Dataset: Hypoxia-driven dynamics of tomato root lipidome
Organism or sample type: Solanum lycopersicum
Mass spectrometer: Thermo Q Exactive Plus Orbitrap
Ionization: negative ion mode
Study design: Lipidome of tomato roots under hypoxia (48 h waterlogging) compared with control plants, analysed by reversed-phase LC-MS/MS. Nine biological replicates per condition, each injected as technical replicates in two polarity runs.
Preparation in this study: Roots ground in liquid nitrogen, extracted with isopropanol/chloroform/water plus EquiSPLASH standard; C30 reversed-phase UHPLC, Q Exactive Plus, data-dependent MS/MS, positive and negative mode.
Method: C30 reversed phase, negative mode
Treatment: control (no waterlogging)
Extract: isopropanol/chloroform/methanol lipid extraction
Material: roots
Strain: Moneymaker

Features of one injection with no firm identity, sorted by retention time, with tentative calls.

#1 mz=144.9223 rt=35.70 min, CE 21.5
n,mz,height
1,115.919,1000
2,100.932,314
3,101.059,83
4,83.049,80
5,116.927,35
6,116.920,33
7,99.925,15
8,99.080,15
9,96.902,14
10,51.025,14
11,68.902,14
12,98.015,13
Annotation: Likely inorganic or metal-containing ion.

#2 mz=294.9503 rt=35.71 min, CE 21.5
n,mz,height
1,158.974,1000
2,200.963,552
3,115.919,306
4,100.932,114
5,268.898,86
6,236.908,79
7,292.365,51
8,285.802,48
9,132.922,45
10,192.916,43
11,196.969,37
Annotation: Likely inorganic or metal-containing ion.

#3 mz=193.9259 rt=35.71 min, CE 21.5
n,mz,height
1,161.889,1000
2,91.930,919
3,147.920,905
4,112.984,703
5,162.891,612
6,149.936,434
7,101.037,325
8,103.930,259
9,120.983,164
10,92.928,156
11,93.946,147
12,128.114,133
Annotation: Likely inorganic or metal-containing ion. The spectrum may be mixed.

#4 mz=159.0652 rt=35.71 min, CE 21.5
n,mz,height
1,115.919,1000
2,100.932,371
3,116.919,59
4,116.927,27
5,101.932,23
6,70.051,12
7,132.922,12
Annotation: Likely inorganic or metal-containing ion. The spectrum may be mixed.

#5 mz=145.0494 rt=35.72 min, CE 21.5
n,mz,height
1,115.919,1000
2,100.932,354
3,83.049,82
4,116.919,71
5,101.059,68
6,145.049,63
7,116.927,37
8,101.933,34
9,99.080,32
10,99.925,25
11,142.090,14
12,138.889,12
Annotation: Likely inorganic or metal-containing ion. The spectrum may be mixed.

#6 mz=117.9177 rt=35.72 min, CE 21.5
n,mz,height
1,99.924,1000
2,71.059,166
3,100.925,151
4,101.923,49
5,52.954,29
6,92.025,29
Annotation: Likely inorganic or metal-containing ion. This scan alone may not settle the call. The spectrum may be mixed.

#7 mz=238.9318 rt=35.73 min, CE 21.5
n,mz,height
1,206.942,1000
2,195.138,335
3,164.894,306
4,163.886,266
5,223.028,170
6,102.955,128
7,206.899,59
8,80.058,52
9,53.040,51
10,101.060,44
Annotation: Likely inorganic or metal-containing ion.

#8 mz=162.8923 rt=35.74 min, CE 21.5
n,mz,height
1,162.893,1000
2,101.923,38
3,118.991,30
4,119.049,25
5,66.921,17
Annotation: Likely inorganic or metal-containing ion. This scan alone may not settle the call.

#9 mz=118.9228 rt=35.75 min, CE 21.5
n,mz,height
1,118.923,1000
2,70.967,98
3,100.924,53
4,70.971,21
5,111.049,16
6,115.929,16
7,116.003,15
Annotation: Likely inorganic or metal-containing ion.

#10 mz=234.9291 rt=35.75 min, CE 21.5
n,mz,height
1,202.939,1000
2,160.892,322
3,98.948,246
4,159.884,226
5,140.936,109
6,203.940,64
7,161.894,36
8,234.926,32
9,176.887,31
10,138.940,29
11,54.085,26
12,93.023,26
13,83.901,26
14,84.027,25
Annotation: Likely inorganic or metal-containing ion.

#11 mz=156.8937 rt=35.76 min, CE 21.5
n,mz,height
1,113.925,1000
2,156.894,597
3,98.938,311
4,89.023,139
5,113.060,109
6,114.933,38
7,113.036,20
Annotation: Likely inorganic or metal-containing ion. The spectrum may be mixed.

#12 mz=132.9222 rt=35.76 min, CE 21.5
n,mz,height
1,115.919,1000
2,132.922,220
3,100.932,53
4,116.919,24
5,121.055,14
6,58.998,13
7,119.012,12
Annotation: Likely inorganic or metal-containing ion. This scan alone may not settle the call.

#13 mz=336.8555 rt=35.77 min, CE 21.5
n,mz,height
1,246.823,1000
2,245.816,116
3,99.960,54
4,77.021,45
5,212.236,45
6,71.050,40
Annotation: Likely inorganic or metal-containing ion.

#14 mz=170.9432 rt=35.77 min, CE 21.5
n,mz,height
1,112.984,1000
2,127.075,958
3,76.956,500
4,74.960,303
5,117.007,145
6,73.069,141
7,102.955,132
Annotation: Likely inorganic or metal-containing ion. The spectrum may be mixed.

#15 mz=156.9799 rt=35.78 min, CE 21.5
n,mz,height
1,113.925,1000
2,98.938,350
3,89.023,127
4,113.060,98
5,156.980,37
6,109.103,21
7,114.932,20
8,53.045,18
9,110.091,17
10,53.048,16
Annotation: Likely inorganic or metal-containing ion.

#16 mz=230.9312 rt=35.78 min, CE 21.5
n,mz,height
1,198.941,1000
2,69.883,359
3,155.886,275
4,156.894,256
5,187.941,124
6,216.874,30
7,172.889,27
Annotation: Likely inorganic or metal-containing ion.

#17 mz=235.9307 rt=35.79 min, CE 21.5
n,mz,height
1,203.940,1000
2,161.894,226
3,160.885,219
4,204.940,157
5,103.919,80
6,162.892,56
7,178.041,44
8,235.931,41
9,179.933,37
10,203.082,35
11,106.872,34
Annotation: Likely inorganic or metal-containing ion.

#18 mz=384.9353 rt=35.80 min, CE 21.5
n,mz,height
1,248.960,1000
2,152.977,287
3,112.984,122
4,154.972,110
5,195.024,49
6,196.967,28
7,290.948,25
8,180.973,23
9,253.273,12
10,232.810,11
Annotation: Likely inorganic or metal-containing ion.

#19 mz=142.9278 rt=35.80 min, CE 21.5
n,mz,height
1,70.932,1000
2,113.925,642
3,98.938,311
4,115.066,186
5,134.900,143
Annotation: Likely inorganic or metal-containing ion.

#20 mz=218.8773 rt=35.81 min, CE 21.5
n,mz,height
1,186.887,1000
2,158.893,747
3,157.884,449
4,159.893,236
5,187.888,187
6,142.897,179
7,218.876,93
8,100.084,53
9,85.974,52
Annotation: Likely inorganic or metal-containing ion.

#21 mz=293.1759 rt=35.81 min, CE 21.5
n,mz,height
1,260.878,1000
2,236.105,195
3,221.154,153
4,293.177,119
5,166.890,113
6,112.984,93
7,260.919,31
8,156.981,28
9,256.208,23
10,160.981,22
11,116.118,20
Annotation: Likely formula C17H26O4 ([M-H]-, ion C17H25O4-). Much of the strong signal is not assigned to this ion. The spectrum may be mixed.

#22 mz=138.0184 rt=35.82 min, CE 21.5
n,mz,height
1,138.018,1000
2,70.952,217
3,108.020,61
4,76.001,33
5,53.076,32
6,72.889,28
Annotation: Likely inorganic or metal-containing ion. This scan alone may not settle the call.

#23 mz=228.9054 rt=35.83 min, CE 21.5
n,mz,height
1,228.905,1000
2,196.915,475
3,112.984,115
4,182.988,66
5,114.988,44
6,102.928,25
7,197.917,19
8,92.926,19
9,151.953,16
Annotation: Likely inorganic or metal-containing ion.

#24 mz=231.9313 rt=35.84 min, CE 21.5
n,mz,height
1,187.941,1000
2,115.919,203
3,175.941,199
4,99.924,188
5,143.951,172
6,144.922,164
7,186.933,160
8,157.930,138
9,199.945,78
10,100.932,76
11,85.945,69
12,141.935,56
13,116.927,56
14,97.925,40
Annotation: Likely inorganic or metal-containing ion.

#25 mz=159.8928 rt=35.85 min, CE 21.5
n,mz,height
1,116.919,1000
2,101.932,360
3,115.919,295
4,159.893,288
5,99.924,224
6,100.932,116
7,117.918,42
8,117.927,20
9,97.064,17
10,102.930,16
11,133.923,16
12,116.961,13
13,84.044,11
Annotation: Likely inorganic or metal-containing ion. The spectrum may be mixed.

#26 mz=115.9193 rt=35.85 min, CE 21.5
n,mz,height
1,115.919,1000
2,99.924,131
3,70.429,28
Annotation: Likely inorganic or metal-containing ion. This scan alone may not settle the call.

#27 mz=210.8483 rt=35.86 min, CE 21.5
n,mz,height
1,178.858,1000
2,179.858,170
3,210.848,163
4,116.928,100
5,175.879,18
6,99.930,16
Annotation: Likely inorganic or metal-containing ion.

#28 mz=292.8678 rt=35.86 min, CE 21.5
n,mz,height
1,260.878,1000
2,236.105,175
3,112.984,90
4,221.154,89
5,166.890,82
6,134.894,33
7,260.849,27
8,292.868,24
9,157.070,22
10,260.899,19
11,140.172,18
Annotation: Likely inorganic or metal-containing ion.

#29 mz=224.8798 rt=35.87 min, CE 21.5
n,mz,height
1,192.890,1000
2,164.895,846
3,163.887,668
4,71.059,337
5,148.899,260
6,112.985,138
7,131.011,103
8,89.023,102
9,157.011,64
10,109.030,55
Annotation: Likely inorganic or metal-containing ion.
